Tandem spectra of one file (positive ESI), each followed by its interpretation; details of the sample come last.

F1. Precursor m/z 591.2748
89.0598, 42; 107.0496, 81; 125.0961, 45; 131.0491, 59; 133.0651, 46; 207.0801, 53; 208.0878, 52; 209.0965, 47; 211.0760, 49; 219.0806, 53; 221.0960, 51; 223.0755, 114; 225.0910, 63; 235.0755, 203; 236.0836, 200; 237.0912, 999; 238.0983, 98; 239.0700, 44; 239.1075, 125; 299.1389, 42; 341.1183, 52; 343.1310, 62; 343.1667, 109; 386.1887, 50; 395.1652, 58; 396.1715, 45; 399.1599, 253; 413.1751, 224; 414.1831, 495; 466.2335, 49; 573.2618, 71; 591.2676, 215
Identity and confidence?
Candidate ion formulas, none certain: C38H39O6+ 0.86. Under C38H39O6+: peaks explained: 573.2618 C38H37O5+, 413.1751 C27H25O4+, 399.1599 C26H23O4+, 395.1652 C27H23O3+, 341.1183 C23H17O3+, 239.1075 C16H15O2+, 239.0700 C15H11O3+, 237.0912 C16H13O2+, 235.0755 C16H11O2+, 225.0910 C15H13O2+, 223.0755 C15H11O2+, 221.0960 C16H13O+, 219.0806 C16H11O+, 211.0760 C14H11O2+, 209.0965 C15H13O+, 207.0801 C15H11O+, 133.0651 C9H9O+, 131.0491 C9H7O+, 125.0961 C8H13O+, 107.0496 C7H7O+. It comes off at 4.1 min.

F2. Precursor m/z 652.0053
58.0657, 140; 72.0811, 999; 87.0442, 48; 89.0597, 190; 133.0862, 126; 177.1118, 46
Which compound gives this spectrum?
Fragments with one fitting formula: 133.0862 C6H13O3+, 89.0597 C4H9O2+, 72.0811 C4H10N+, 58.0657 C3H8N+. Often a marker: 89.0597 (polyethylene glycol unit); isomers are possible. It comes off at 3.4 min.

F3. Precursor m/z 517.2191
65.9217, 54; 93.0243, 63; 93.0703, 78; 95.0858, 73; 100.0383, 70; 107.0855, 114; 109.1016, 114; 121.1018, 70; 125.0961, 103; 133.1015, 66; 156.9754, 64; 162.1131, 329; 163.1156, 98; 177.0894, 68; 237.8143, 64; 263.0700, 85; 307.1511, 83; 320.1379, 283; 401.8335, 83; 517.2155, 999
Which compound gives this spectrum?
Fragments with one fitting formula: 162.1131 C7H16NO3+, 133.1015 C10H13+, 125.0961 C8H13O+, 121.1018 C9H13+, 109.1016 C8H13+, 107.0855 C8H11+, 95.0858 C7H11+, 93.0703 C7H9+. It comes off at 4.0 min.

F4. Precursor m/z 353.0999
55.0548, 6 = C4H7+; 67.0547, 18 = C5H7+; 69.0703, 8 = C5H9+; 71.0858, 8 = C5H11+; 79.0545, 8 = C6H7+; 81.0699, 19 = C6H9+; 83.0493, 6 = C5H7O+; 83.0858, 6 = C6H11+; 85.0285, 9 = C4H5O2+; 93.0699, 16 = C7H9+; 95.0492, 8 = C6H7O+; 95.0856, 16 = C7H11+; 97.1012, 6 = C7H13+; 99.0440, 8 = C5H7O2+; 99.0805, 13 = C6H11O+; 107.0855, 14 = C8H11+; 109.1014, 10 = C8H13+; 119.0857, 9 = C9H11+; 121.1012, 10 = C9H13+; 125.0959, 18 = C8H13O+; 133.1015, 8 = C10H13+; 135.0803, 6 = C9H11O+; 135.1171, 7 = C10H15+; 143.0856, 6 = C11H11+; 147.1166, 9 = C11H15+; 149.1331, 7; 155.0700, 7 = C8H11O3+; 157.1017, 6 = C12H13+; 163.1125, 7 = C11H15O+; 165.1270, 7; 185.1318, 6 = C14H17+; 195.1000, 11; 317.2086, 8; 335.1850, 8; 335.2222, 16; 353.1001, 999 = precursor
What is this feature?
Tentative composition C18H18NaO6+. Confidence 0.60. It comes off at 4.3 min.

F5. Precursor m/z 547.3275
89.0597, 50; 299.1757, 999 = C18H23N2O2+; 300.1833, 137 = C18H24N2O2+•; 422.2439, 45 = C25H32N3O3+; 423.2534, 43 = C27H35O4+; 547.3304, 270 = precursor
Which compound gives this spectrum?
C32H43N4O4+; most likely C32H42N4O4 as [M+H]+. No structure assigned. A better scan would help confirm this. Confidence 0.75. It comes off at 3.8 min.

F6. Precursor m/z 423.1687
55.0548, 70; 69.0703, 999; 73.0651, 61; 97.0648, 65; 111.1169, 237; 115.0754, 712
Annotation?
Candidate ion formulas, none certain: C18H31O9S+ 0.90. Under C18H31O9S+: peaks explained: 115.0754 C6H11O2+, 111.1169 C8H15+, 97.0648 C6H9O+, 73.0651 C4H9O+, 69.0703 C5H9+, 55.0548 C4H7+. It comes off at 3.2 min.

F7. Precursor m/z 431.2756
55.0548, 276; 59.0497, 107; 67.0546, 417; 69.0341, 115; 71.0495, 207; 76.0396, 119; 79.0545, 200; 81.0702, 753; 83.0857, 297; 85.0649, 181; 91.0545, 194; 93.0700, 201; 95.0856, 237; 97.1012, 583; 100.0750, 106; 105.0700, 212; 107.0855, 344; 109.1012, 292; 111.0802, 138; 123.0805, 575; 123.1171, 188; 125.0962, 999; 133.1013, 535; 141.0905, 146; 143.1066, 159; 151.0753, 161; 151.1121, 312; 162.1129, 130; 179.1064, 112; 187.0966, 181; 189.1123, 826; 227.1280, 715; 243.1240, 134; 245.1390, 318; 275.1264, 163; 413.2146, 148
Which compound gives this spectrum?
Candidate ion formulas, none certain: C21H39N2O7+ 0.65. Under C21H39N2O7+: peaks explained: 245.1390 C12H21O5+, 227.1280 C12H19O4+, 189.1123 C9H17O4+, 187.0966 C9H15O4+, 179.1064 C11H15O2+, 162.1129 C7H16NO3+, 151.1121 C10H15O+, 151.0753 C9H11O2+, 143.1066 C8H15O2+, 141.0905 C8H13O2+, 133.1013 C10H13+, 125.0962 C8H13O+, 123.1171 C9H15+, 123.0805 C8H11O+, 111.0802 C7H11O+, 109.1012 C8H13+, 107.0855 C8H11+, 105.0700 C8H9+, 100.0750 C5H10NO+, 97.1012 C7H13+, 95.0856 C7H11+, 93.0700 C7H9+, 91.0545 C7H7+, 85.0649 C5H9O+, 83.0857 C6H11+, 81.0702 C6H9+, 79.0545 C6H7+, 76.0396 C2H6NO2+, 71.0495 C4H7O+, 69.0341 C4H5O+, 67.0546 C5H7+, 59.0497 C3H7O+, 55.0548 C4H7+. It comes off at 3.8 min.

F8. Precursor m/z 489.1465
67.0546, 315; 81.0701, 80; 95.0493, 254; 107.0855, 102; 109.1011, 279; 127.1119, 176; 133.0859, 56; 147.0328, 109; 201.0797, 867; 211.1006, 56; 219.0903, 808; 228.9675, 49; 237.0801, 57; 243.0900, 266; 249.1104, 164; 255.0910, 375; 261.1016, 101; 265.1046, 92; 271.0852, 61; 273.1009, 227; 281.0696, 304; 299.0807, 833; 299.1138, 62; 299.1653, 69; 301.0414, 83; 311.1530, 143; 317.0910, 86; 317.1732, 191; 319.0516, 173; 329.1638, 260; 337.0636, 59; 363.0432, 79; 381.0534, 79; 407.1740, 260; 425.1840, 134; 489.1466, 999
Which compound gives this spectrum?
Fragments with one fitting formula: 133.0859 C6H13O3+, 127.1119 C8H15O+, 109.1011 C8H13+, 107.0855 C8H11+, 95.0493 C6H7O+, 81.0701 C6H9+, 67.0546 C5H7+. It comes off at 3.6 min.

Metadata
Organism: Homo sapiens
MS platform: Q Exactive
Preparation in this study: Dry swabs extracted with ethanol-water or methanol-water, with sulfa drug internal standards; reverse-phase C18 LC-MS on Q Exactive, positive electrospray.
Study design: Swab samples from skin, nasal cavity, saliva and stool of a single patient with a Staphylococcus aureus device infection were profiled by untargeted metabolomics during bacteriophage therapy added to antibiotics. The design follows the patient over time to see whether metabolite profiles change during therapy.
Treatment: bacteriophage therapy with antibiotics
Clinical group: Staphylococcus aureus device infection
Method: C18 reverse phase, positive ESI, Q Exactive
Extract: ethanol-water (9:1)
Material: feces swab
Time: day 2
Data set: Bacteriophage
